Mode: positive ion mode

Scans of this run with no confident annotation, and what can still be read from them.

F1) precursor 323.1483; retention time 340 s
strong (>30%): 131.0700 [C6H11O3+ loss of C11H12O3] 217.1219 [C14H17O2+ loss of C3H6O4] 231.1371 [C15H19O2+ loss of C2H4O4] 259.1323 [C16H19O3+ loss of CH2O2 + H2O] 287.1272 [C17H19O4+ loss of 2 H2O] 287.1630 305.1379 [C17H21O5+ loss of H2O] 305.1738 323.1466 [C17H23O6+ (precursor)]
medium (5-30%): 107.0853 [C8H11+] 109.0646 [C7H9O+] 145.1007 [C11H13+ loss of C6H10O6] 159.1165 [C12H15+ loss of C5H8O6] 171.1167 [C13H15+ loss of C4H8O6] 175.1112 [C12H15O+ loss of C5H8O5] 185.1319 [C14H17+ loss of C3H6O6] 203.1061 [C13H15O2+ loss of C4H8O4] 277.1427 [C16H21O4+ loss of CH2O2]
Identity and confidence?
Ion C17H23O6+, likely [M+H]+ of C17H22O6; structure open. (p = 0.85)

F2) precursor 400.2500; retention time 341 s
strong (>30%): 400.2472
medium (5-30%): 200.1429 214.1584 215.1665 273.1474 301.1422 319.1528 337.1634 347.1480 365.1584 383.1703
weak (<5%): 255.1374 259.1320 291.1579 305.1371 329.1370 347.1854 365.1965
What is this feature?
Formula: undetermined. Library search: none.

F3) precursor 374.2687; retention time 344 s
strong (>30%): 374.2688 [C23H36NO3+ (precursor)]
medium (5-30%): 247.1321 [C15H19O3+ loss of C8H17N] 250.1796 [C15H24NO2+ loss of C8H12O] 275.1268 293.1373 311.1476 313.1973 321.1323 321.1686 339.1428 339.1797 356.2582 [C23H34NO2+ loss of H2O]
weak (<5%): 133.1008 [C10H13+] 233.1529 [C15H21O2+ loss of C8H15NO] 279.1224 303.1581 307.1163 325.1270
What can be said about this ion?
Ion C23H36NO3+, likely [M+H]+ of C23H35NO3; structure open. (p = 0.77)

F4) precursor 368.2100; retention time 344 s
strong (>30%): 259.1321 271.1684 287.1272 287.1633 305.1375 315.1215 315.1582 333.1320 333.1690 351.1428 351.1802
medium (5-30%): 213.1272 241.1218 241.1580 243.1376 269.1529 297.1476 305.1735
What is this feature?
Formula: undetermined. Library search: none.

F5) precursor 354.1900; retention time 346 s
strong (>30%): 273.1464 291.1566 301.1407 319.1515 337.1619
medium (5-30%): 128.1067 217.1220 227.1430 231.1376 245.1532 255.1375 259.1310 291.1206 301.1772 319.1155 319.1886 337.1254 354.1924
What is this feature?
Best ion formula, uncertain: C18H28NO6+. This ion alone may not settle the call.

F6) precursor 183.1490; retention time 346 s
strong (>30%): 100.0755 [C5H10NO+ loss of C5H9N] 156.1381 [C9H18NO+ loss of HCN]
medium (5-30%): 83.0491 [C5H7O+ loss of C5H12N2] 85.0647 [C5H9O+ loss of C5H10N2] 95.0853 [C7H11+ loss of C3H8N2O] 105.0697 [C8H9+ loss of C2H10N2O] 109.0647 [C7H9O+ loss of C3H10N2] 109.1009 [C8H13+ loss of C2H6N2O] 113.9635 119.0852 [C9H11+ loss of CH8N2O] 123.0802 [C8H11O+ loss of C2H8N2] 131.9740 137.0958 [C9H13O+ loss of CH6N2] 141.9583 151.1113 159.9686 165.0907 183.1493 [C10H19N2O+ (precursor)]
Identity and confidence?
Ion C10H19N2O+, likely [M+H]+ of C10H18N2O; structure open. (p = 0.79)

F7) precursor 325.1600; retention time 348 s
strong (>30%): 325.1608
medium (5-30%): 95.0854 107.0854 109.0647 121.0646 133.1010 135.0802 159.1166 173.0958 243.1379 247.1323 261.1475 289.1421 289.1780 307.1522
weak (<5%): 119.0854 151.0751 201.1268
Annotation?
By mass alone: 159.1166 C12H15+, 135.0802 C9H11O+, 133.1010 C10H13+, 121.0646 C8H9O+, 119.0854 C9H11+, 109.0647 C7H9O+, 107.0854 C8H11+, 95.0854 C7H11+. Formula: undetermined. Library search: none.

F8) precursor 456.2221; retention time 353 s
strong (>30%): 95.0489 [C6H7O+] 107.0855 [C8H11+] 109.0645 [C7H9O+] 121.0644 [C8H9O+] 123.0800 [C8H11O+] 329.1710 339.1553 343.1514 357.1659 375.1392 375.1771 379.1754 [C20H27O7+ loss of C2H7NO2] 385.1611 403.1316 403.1741 [C22H27O7+ loss of 2 H2O + NH3] 421.1395 421.1898 438.2627
Annotation?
Ion C22H34NO9+, likely [M+NH4]+ of C22H30O9; structure open. (p = 0.95)

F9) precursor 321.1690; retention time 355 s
strong (>30%): 95.0853 [C7H11+] 111.1166 [C8H15+] 121.1009 [C9H13+] 139.1114 [C9H15O+ loss of C9H10O4] 168.1379 196.1327 285.1478 [C18H21O3+ loss of 2 H2O] 303.1581 [C18H23O4+ loss of H2O] 321.1686 [C18H25O5+ (precursor)]
medium (5-30%): 81.0699 [C6H9+] 93.0697 [C7H9+] 107.0853 [C8H11+] 119.0852 [C9H11+] 201.1265 [C14H17O+ loss of C4H8O4] 243.1372 [C16H19O2+ loss of C2H6O3] 257.1532 [C17H21O2+ loss of CH2O2 + H2O] 261.1474 [C16H21O3+ loss of C2H4O2] 275.1638 [C17H23O3+ loss of CH2O2]
Best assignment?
Best ion formula, uncertain: C18H25O5+. (p = 0.79)

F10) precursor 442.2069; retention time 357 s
strong (>30%): 315.1580 [C19H23O4+ loss of C2H9NO5] 343.1535 [C20H23O5+ loss of CH9NO4] 361.1636 [C20H25O6+ loss of CH7NO3] 379.1764 389.1581 [C21H25O7+ loss of 2 H2O + NH3] 389.1969 407.1669 425.1803 [C21H29O9+ loss of NH3]
medium (5-30%): 95.0489 [C6H7O+] 145.1010 [C11H13+] 297.1473 [C19H21O3+ loss of C2H11NO6] 301.1425 [C18H21O4+ loss of C3H11NO5] 343.1906 347.1482 [C19H23O6+ loss of C2H9NO3] 365.1590 [C19H25O7+ loss of C2H7NO2] 371.1453 371.1883 407.2086
What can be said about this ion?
Ion C21H32NO9+, likely [M+NH4]+ of C21H28O9; structure open. (p = 0.96)

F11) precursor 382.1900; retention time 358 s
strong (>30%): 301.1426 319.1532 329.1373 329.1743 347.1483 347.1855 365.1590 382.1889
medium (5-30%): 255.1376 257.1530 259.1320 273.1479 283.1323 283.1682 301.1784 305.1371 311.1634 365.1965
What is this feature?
Likely metal adduct ion. (p = 0.83)

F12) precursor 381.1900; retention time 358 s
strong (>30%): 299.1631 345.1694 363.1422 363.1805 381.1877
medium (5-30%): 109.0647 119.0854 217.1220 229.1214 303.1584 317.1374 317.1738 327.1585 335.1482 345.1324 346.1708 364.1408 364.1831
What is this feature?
Precursor loses 2 H2O to 345.1694, C2H6O to 335.1482, 3 H2O to 327.1585, CH2O2 + H2O to 317.1738. Formula candidates: C20H29O7+ (75% of fragment height). Top candidate: [M+H]+ of C20H28O7. Assuming C20H29O7+: fragments: 363.1805 C20H27O6+, 345.1694 C20H25O5+, 335.1482 C18H23O6+, 327.1585 C20H23O4+, 317.1738 C19H25O4+, 317.1374 C18H21O5+, 303.1584 C18H23O4+, 299.1631 C19H23O3+, 229.1214 C15H17O2+, 217.1220 C14H17O2+, 119.0854 C9H11+, 109.0647 C7H9O+. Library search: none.

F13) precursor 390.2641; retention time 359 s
strong (>30%): 282.2207 [C20H28N+ loss of C3H8O4] 314.2467 [C21H32NO+ loss of C2H4O3]
medium (5-30%): 254.1896 [C18H24N+ loss of C5H12O4] 390.2659 [C23H36NO4+ (precursor)]
Annotation?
Ion C23H36NO4+, likely [M+H]+ of C23H35NO4; structure open. (p = 0.73)

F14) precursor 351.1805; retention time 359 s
strong (>30%): 269.1530 [C18H21O2+ loss of CH6O4] 287.1626 [C18H23O3+ loss of CH2O2 + H2O] 315.1576 [C19H23O4+ loss of 2 H2O] 333.1686 [C19H25O5+ loss of H2O] 351.1790 [C19H27O6+ (precursor)]
medium (5-30%): 107.0851 [C8H11+] 109.0645 [C7H9O+] 133.1011 [C10H13+] 145.1006 [C11H13+] 157.1010 [C12H13+ loss of C7H14O6] 159.1165 [C12H15+ loss of C7H12O6] 171.1164 [C13H15+ loss of C6H12O6] 185.1320 [C14H17+ loss of C5H10O6] 241.1216 [C16H17O2+ loss of C3H10O4] 273.1474 [C17H21O3+ loss of C2H6O3] 287.1267 [C17H19O4+ loss of C2H8O2] 333.1314 334.1696
What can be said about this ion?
Ion C19H27O6+, likely [M+H]+ of C19H26O6; structure open. (p = 0.90)

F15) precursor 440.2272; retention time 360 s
strong (>30%): 313.1783 [C20H25O3+ loss of C2H9NO5] 327.1588 [C20H23O4+ loss of C2H11NO4] 331.1534 [C19H23O5+ loss of C3H11NO3] 341.1369 [C20H21O5+ loss of C2H13NO3] 341.1744 [C21H25O4+ loss of CH9NO4] 359.1473 [C20H23O6+ loss of C2H11NO2] 359.1852 [C21H27O5+ loss of CH7NO3] 369.1686 [C22H25O5+ loss of H9NO3] 377.1566 387.1322 387.1818 405.1517 405.1976 423.1622 423.2026
medium (5-30%): 299.1632 [C19H23O3+ loss of C3H11NO5] 323.1635 [C21H23O3+ loss of CH11NO5] 345.1698 [C20H25O5+ loss of C2H9NO3]
Identity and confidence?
Ion C22H34NO8+, likely [M+NH4]+ of C22H30O8; structure open. (p = 0.89)

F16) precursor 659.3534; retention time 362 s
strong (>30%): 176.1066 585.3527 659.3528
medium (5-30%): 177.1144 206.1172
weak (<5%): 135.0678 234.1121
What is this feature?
Precursor loses C2H2O3 to 585.3527. Formula candidates: C35H51N2O10+ (100% of fragment height). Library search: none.

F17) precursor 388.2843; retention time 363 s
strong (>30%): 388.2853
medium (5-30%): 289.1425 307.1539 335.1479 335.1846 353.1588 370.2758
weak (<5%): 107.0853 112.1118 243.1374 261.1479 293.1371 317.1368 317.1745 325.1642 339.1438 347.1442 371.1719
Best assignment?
Best ion formula, uncertain: C24H38NO3+. This spectrum alone may not be enough to confirm it.

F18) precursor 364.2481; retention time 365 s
strong (>30%): 364.2480 [C21H34NO4+ (precursor)]
medium (5-30%): 100.0755 [C5H10NO+] 105.0697 [C8H9+] 140.1431 [C9H18N+] 171.1164 [C13H15+ loss of C8H19NO4] 179.1063 [C11H15O2+ loss of C10H19NO2] 190.1222 [C12H16NO+ loss of C9H18O3] 301.1426 329.1373 329.1743 347.1484 347.1863
weak (<5%): 189.1272 [C13H17O+ loss of C8H17NO3] 207.1008 [C12H15O3+ loss of C9H19NO] 208.1331 [C12H18NO2+ loss of C9H16O2] 283.1321 346.1675 346.2373 [C21H32NO3+ loss of H2O]
What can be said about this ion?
Best ion formula, uncertain: C21H34NO4+. (p = 0.77)

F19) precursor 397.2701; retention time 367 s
strong (>30%): 279.2421 [C17H31N2O+ loss of C4H6O4] 297.2526 [C17H33N2O2+ loss of C4H4O3] 397.2687 [C21H37N2O5+ (precursor)]
medium (5-30%): 379.2585 [C21H35N2O4+ loss of H2O]
weak (<5%): 98.0963 [C6H12N+] 107.0852 [C8H11+] 182.1537 [C11H20NO+] 244.2046 [C17H26N+ loss of C4H11NO5] 262.2155 [C17H28NO+ loss of C4H9NO4] 315.1573 317.0643 361.1624 362.1665 379.1767 380.1759
Best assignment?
Ion C21H37N2O5+, likely [M+H]+ of C21H36N2O5; structure open. (p = 0.85)

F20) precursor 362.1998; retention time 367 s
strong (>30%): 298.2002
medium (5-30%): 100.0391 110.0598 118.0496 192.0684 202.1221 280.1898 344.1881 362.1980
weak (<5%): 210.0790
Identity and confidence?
By mass alone: 118.0496 C4H8NO3+, 110.0598 C6H8NO+, 100.0391 C4H6NO2+. Formula candidates: C17H32NO5S+ (92% of fragment height). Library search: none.

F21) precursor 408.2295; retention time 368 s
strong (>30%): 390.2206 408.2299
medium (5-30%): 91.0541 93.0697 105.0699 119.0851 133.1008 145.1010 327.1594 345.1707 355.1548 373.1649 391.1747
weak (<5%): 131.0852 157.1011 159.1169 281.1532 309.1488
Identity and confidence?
By mass alone: 159.1169 C12H15+, 157.1011 C12H13+, 145.1010 C11H13+, 133.1008 C10H13+, 131.0852 C10H11+, 119.0851 C9H11+, 105.0699 C8H9+, 93.0697 C7H9+, 91.0541 C7H7+. Formula: undetermined. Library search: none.

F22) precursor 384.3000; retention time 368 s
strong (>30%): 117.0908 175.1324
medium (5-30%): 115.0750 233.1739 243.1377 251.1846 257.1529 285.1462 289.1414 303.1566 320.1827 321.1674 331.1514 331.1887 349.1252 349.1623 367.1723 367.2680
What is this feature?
By mass alone: 117.0908 C6H13O2+, 115.0750 C6H11O2+. Formula: undetermined. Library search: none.

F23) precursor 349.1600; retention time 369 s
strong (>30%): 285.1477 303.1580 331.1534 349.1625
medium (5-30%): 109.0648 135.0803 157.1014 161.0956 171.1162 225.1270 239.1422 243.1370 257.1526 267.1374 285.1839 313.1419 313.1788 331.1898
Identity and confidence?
Probably not a sample metabolite as such: calcium adduct ion, CaC14H31NO4S+. (p = 0.56)

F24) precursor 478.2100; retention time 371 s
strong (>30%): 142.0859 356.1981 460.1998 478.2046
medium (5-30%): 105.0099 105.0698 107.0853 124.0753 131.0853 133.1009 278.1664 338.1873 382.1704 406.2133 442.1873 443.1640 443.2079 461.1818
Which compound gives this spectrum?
Precursor loses H2O to 460.1998. Formula candidates: C23H33N3O6P+ (89% of fragment height); C24H33ClN3O5+ (89% of fragment height). Top candidate: [M+H]+ of C23H32N3O6P. Assuming C23H33N3O6P+: fragments: 461.1818 C23H30N2O6P+, 460.1998 C23H31N3O5P+, 442.1873 C23H29N3O4P+, 406.2133 C22H33NO4P+, 338.1873 C18H29NO3P+, 142.0859 C7H12NO2+, 133.1009 C10H13+, 131.0853 C10H11+, 124.0753 C7H10NO+, 107.0853 C8H11+, 105.0698 C8H9+. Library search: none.

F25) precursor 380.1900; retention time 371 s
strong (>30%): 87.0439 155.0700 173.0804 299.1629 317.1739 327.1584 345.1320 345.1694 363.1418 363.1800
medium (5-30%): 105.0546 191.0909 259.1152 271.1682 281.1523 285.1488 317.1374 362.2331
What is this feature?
The ion is C16H30NO9+. Much of the strong signal is not assigned to this ion.
